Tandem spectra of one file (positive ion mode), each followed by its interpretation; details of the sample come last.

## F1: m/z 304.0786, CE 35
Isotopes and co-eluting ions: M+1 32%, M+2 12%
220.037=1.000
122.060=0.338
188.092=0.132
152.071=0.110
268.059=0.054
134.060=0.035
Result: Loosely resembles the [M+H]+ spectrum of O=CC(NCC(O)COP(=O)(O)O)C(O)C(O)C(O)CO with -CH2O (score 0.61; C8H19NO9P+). Retention time: 9.1 min.

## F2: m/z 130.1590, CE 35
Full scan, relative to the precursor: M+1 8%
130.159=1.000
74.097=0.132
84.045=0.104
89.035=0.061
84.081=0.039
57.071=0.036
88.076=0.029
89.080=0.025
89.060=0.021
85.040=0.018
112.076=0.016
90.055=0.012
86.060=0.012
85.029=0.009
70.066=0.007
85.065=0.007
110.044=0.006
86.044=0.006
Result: Ion formula C8H20N+; adduct and structure open. Retention time: 9.1 min.

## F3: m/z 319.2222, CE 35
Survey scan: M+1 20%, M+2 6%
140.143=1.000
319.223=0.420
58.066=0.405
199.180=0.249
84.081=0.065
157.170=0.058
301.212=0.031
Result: C15H31N2O5+; most likely C15H30N2O5 as [M+H]+. No structure assigned. Retention time: 9.2 min.
Annotated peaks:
  m/z 319.223 C15H31N2O5+ (precursor)
  m/z 199.180 C11H23N2O+
  m/z 157.170 C9H21N2+
  m/z 140.143 C9H18N+
  m/z 84.081 C5H10N+
  m/z 58.066 C3H8N+
Chance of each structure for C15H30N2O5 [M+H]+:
  CC1(C)CC(NC(C=O)C(O)C(O)C(O)CO)CC(C)(C)N1 (in silico): 20%
  something else: 80%

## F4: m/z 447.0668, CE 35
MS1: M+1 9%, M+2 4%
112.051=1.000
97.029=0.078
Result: Likely Cdp-ethanolamine, NCCOP(=O)(O)OP(=O)(O)OCC1OC(n2ccc(N)nc2=O)C(O)C1O or a close isomer (C11H20N4O11P2, [M+H]+). Retention time: 9.2 min.
Annotated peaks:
  m/z 97.029 C5H5O2+
Chance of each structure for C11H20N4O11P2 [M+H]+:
  Cdp-ethanolamine, NCCOP(=O)(O)OP(=O)(O)OCC1OC(n2ccc(N)nc2=O)C(O)C1O: 24%
  something else: 76%

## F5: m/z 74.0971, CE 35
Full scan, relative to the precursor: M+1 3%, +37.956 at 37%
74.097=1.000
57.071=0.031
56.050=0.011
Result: Best ion formula, uncertain: C4H12N+. Retention time: 9.3 min.
Annotated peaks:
  m/z 74.097 C4H12N+ (precursor)
  m/z 57.071 C4H9+ loss of NH3

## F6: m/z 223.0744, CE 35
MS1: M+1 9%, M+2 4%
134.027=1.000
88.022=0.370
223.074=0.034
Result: [M+H]+ of C7H14N2O4S, probably Cystathionine, NC(CCSCC(N)C(=O)O)C(=O)O. Retention time: 9.3 min.
Annotated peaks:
  m/z 223.074 C7H15N2O4S+ (precursor)
  m/z 134.027 C4H8NO2S+ loss of C3H7NO2
  m/z 88.022 C3H6NS+
Chance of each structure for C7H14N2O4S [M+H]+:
  Cystathionine, NC(CCSCC(N)C(=O)O)C(=O)O: 89%
  something else: 11%

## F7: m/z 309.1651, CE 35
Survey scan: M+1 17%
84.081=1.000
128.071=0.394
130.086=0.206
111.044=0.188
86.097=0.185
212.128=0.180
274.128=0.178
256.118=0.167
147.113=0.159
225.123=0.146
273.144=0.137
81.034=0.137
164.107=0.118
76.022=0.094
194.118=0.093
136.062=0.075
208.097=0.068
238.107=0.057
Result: Tentatively fructosyl-lysine, NC(CCCCNCC(=O)C(O)C(O)C(O)CO)C(=O)O (C12H24N2O7, [M+H]+). Class: Carboxylic acids and derivatives. Retention time: 9.3 min.
Annotated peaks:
  m/z 274.128 C12H20NO6+ loss of H2O + NH3
  m/z 273.144 C12H21N2O5+ loss of 2 H2O
  m/z 256.118 C12H18NO5+ loss of 2 H2O + NH3
  m/z 238.107 C12H16NO4+ loss of H9NO3
  m/z 225.123 C11H17N2O3+ loss of CH8O4
  m/z 212.128 C11H18NO3+ loss of CH7NO4
  m/z 208.097 C11H14NO3+
  m/z 194.118 C11H16NO2+
  m/z 164.107 C10H14NO+
  m/z 147.113 C6H15N2O2+
  m/z 136.062 C4H10NO4+
  m/z 130.086 C6H12NO2+
  m/z 128.071 C6H10NO2+
  m/z 111.044 C6H7O2+
  m/z 86.097 C5H12N+
  m/z 84.081 C5H10N+
  m/z 81.034 C5H5O+
Chance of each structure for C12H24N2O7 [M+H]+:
  fructosyl-lysine, NC(CCCCNCC(=O)C(O)C(O)C(O)CO)C(=O)O: 53%
  something else: 47%

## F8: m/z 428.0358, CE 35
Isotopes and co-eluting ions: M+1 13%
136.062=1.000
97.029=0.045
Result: Likely Adenosine 5'-diphosphate, Nc1ncnc2c1ncn2C1OC(COP(=O)(O)OP(=O)(O)O)C(O)C1O or a close isomer (C10H15N5O10P2, [M+H]+). Retention time: 9.3 min.
Annotated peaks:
  m/z 97.029 C5H5O2+
Chance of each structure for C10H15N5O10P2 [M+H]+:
  Adenosine 5'-diphosphate, Nc1ncnc2c1ncn2C1OC(COP(=O)(O)OP(=O)(O)O)C(O)C1O: 35%
  Adenosine 3',5'-diphosphate, Nc1ncnc2c1ncn2C1OC(COP(=O)(O)O)C(OP(=O)(O)O)C1O: 5%
  something else: 60%

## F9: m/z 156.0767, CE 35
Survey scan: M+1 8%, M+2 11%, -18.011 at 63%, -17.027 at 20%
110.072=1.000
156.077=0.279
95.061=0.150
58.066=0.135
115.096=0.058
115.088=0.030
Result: [M+H]+ of C6H9N3O2, probably histidine, NC(Cc1c[nH]cn1)C(=O)O. Retention time: 9.3 min.
Annotated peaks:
  m/z 156.077 C6H10N3O2+ (precursor)
  m/z 110.072 C5H8N3+ histidine immonium
  m/z 95.061 C5H7N2+ loss of CH3NO2
  m/z 58.066 C3H8N+ loss of C3H2N2O2
Chance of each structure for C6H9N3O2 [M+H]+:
  histidine, NC(Cc1c[nH]cn1)C(=O)O: 88%
  something else: 12%

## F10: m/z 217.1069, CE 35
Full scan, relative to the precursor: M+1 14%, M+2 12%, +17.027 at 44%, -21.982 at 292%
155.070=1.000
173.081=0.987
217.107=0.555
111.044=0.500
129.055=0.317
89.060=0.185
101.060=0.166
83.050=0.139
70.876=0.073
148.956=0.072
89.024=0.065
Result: Tentatively Lactone G (AA-DEG), O=C1CCCCC(=O)OCCOCCO1 (C10H16O5, [M+H]+). Retention time: 9.4 min.
Annotated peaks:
  m/z 217.107 C10H17O5+ (precursor)
  m/z 173.081 C8H13O4+ loss of C2H4O
  m/z 155.070 C8H11O3+ loss of C2H6O2
  m/z 129.055 C6H9O3+ loss of C4H8O2
  m/z 111.044 C6H7O2+
  m/z 101.060 C5H9O2+
  m/z 89.060 C4H9O2+
  m/z 89.024 C3H5O3+
  m/z 83.050 C5H7O+
Chance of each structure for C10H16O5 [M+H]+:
  Lactone G (AA-DEG), O=C1CCCCC(=O)OCCOCCO1: 61%
  something else: 39%

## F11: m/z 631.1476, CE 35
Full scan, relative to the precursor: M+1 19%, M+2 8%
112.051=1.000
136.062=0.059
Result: Tentatively CMP-N-glycoloyl-beta-neuraminic acid, Nc1ccn(C2OC(COP(=O)(O)OC3(C(=O)O)CC(O)C(NC(=O)CO)C(C(O)C(O)CO)O3)C(O)C2O)c(=O)n1 or a related isomer (C20H31N4O17P, [M+H]+). Retention time: 9.4 min.
Chance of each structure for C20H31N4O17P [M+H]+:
  CMP-N-glycoloyl-beta-neuraminic acid, Nc1ccn(C2OC(COP(=O)(O)OC3(C(=O)O)CC(O)C(NC(=O)CO)C(C(O)C(O)CO)O3)C(O)C2O)c(=O)n1: 40%
  Nc1ccn(C2OC(COP(=O)(O)OCC(O)C(O)C3OC(O)(C(=O)O)CC(O)C3NC(=O)CO)C(O)C2O)c(=O)n1: 9%
  CC(=O)NC1C(O)CC(OOP(=O)(O)OCC2OC(n3ccc(N)nc3=O)C(O)C2O)(C(=O)O)OC1C(O)C(O)CO: 5%
  Nc1ccn(C2OC(COP(=O)(O)O)C(OC(=O)C3(O)CC(O)C(NC(=O)CO)C(C(O)C(O)CO)O3)C2O)c(=O)n1: 4%
  something else: 42%

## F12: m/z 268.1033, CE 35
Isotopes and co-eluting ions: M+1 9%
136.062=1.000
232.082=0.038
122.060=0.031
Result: Tentatively Adenosine, Nc1ncnc2c1ncn2C1OC(CO)C(O)C1O or a related isomer (C10H13N5O4, [M+H]+). Retention time: 9.4 min.
Annotated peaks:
  m/z 136.062 C5H6N5+
Chance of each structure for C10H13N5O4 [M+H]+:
  Adenosine, Nc1ncnc2c1ncn2C1OC(CO)C(O)C1O: 31%
  something else: 69%

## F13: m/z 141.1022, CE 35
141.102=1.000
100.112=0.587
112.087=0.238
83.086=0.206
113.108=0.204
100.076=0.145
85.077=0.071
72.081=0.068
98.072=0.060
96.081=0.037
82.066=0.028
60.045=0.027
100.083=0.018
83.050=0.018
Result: Ion formula C7H13N2O+; adduct and structure open. The spectrum may be mixed. Retention time: 9.4 min.

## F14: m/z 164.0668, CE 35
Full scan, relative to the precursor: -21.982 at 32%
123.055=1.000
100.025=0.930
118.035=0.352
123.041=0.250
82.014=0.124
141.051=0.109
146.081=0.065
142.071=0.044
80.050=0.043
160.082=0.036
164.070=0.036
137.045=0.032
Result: Probably not a sample metabolite as such: magnesium adduct ion, MgC6H10N3O+. Retention time: 9.4 min.

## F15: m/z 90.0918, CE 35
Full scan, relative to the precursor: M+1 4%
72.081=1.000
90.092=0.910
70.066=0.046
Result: Tentatively Dimethylethanolamine, CN(C)CCO or a related isomer (C4H11NO, [M+H]+). Retention time: 9.5 min.
Annotated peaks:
  m/z 90.092 C4H12NO+ (precursor)
  m/z 72.081 C4H10N+ loss of H2O
Chance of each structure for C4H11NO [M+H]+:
  Dimethylethanolamine, CN(C)CCO: 45%
  something else: 55%

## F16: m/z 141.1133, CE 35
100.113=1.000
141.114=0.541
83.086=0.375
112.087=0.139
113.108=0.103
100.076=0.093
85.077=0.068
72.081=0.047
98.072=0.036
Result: [M+H]+ of C6H12N4, probably Methenamine, C1N2CN3CN1CN(C2)C3. The spectrum may be mixed. Retention time: 9.6 min.

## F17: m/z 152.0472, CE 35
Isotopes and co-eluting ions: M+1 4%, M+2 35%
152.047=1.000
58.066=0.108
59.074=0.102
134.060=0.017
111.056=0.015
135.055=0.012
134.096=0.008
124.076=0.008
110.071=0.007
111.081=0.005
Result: Tentatively Caprolactam, OC1=NCCCCC1 (C6H11NO, [M+K]+). Another ion of the same compound would help confirm this. Retention time: 9.6 min.
Annotated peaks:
  m/z 152.047 C6H11KNO+ (precursor)
  m/z 58.066 C3H8N+ loss of C3H3KO

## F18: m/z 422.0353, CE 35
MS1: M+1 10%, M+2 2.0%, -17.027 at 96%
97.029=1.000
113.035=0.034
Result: [M+NH4]+ of C9H14N2O12P2, probably Uridine 5'-diphosphate, O=c1ccn(C2OC(COP(=O)(O)OP(=O)(O)O)C(O)C2O)c(=O)[nH]1. Retention time: 9.6 min.
Annotated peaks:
  m/z 97.029 C5H5O2+
Chance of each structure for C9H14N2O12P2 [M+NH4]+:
  Uridine 5'-diphosphate, O=c1ccn(C2OC(COP(=O)(O)OP(=O)(O)O)C(O)C2O)c(=O)[nH]1: 88%
  something else: 12%

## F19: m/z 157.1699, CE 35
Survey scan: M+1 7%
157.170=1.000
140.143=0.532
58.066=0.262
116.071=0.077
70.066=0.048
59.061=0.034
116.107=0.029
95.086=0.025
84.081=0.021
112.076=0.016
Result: Tentatively 4-Amino-2,2,6,6-tetramethylpyridine, CC1(C)CC(N)CC(C)(C)N1 (C9H20N2, [M+H]+). Retention time: 9.7 min.
Annotated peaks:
  m/z 157.170 C9H21N2+ (precursor)
  m/z 140.143 C9H18N+ loss of NH3
  m/z 84.081 C5H10N+ loss of C4H11N
  m/z 70.066 C4H8N+ loss of C5H13N
  m/z 59.061 C2H7N2+ loss of C7H14
  m/z 58.066 C3H8N+ loss of C6H13N
Chance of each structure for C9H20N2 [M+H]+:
  4-Amino-2,2,6,6-tetramethylpyridine, CC1(C)CC(N)CC(C)(C)N1: 51%
  something else: 49%

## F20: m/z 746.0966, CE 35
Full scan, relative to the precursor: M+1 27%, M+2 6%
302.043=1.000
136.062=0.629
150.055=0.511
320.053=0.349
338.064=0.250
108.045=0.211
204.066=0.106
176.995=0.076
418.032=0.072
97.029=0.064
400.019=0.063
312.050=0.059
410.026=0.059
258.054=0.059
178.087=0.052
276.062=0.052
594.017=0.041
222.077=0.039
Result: Ranked ion formulas (unconfirmed): C28H29NO21P+ 0.70. If C28H29NO21P+: fragments: 276.062 C10H15NO6P+, 178.087 C10H12NO2+, 176.995 C5H6O5P+, 150.055 C8H8NO2+, 136.062 C4H10NO4+, 108.045 C6H6NO+, 97.029 C5H5O2+. Retention time: 9.8 min.

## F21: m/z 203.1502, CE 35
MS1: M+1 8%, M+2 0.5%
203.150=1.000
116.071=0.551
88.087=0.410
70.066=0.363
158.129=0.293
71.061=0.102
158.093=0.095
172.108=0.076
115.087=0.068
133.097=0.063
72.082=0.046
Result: Tentatively Symmetric dimethylarginine, CN=C(NC)NCCCC(N)C(=O)O (C8H18N4O2, [M+H]+). Retention time: 9.8 min.
Annotated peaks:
  m/z 203.150 C8H19N4O2+ (precursor)
  m/z 172.108 C7H14N3O2+ loss of CH5N
  m/z 158.129 C7H16N3O+ loss of CH3NO
  m/z 158.093 C6H12N3O2+ loss of C2H7N
  m/z 133.097 C5H13N2O2+ loss of C3H6N2
  m/z 116.071 C5H10NO2+ loss of C3H9N3
  m/z 115.087 C5H11N2O+ loss of C3H8N2O
  m/z 88.087 C3H10N3+
  m/z 72.082 C4H10N+
  m/z 71.061 C3H7N2+
  m/z 70.066 C4H8N+
Chance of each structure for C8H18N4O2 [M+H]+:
  Symmetric dimethylarginine, CN=C(NC)NCCCC(N)C(=O)O: 53%
  N,N-dimethylarginine, [H]N=C(NCCCC(N)C(=O)O)N(C)C: 12%
  something else: 35%

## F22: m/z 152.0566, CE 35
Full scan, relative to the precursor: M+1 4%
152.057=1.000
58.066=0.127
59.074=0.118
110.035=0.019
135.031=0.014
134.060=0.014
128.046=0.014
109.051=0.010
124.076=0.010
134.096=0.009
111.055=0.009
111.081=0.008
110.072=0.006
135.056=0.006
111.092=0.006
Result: Neutral losses: NH3 to 135.031. Ranked ion formulas (unconfirmed): C4H10NO5+ 0.19. Retention time: 9.8 min.

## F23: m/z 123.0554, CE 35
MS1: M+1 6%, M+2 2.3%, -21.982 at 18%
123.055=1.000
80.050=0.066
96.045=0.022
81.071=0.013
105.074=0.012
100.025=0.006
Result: Tentatively Nicotinamide, NC(=O)c1cccnc1 or a related isomer (C6H6N2O, [M+H]+). Retention time: 9.8 min.
Annotated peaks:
  m/z 123.055 C6H7N2O+ (precursor)
  m/z 96.045 C5H6NO+ loss of HCN
  m/z 80.050 C5H6N+ loss of HNCO
Chance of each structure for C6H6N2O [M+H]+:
  Nicotinamide, NC(=O)c1cccnc1: 44%
  Isonicotinamide, NC(=O)c1ccncc1: 5%
  something else: 51%

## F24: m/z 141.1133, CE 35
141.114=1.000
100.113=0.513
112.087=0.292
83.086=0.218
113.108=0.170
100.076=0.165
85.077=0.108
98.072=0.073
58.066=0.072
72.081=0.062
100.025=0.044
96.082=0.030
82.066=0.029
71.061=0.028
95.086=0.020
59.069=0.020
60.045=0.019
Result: [M+H]+ of C6H12N4, probably Methenamine, C1N2CN3CN1CN(C2)C3. The spectrum may be mixed. Retention time: 10.0 min.

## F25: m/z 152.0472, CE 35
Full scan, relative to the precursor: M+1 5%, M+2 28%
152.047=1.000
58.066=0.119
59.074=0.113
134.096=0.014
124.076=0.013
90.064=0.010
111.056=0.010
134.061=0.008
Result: C6H11KNO+; most likely C6H11NO as [M+K]+. No structure assigned. Another ion of the same compound would help confirm this. Retention time: 10.0 min.
Annotated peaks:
  m/z 152.047 C6H11KNO+ (precursor)
  m/z 58.066 C3H8N+ loss of C3H3KO

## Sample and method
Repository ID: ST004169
